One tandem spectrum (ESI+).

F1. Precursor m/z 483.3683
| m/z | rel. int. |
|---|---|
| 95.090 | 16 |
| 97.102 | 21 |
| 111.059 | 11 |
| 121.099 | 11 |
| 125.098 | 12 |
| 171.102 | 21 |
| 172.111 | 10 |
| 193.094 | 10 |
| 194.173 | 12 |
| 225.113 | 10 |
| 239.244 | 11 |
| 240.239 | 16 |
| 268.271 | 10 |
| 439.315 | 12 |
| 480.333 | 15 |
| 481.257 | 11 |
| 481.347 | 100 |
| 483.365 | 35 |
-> Best ion formula, uncertain: C28H51O6+. Some main peaks are unassigned, so the spectrum may be mixed. Elutes at 7.3 min.

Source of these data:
Species named by the depositors: Homo sapiens
Mass spectrometer: maXis
Study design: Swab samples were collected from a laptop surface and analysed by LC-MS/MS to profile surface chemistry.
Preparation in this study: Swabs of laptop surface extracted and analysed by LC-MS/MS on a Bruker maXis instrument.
Material: laptop surface swab
Setting: laptop surface
Study: laptop v3
Repository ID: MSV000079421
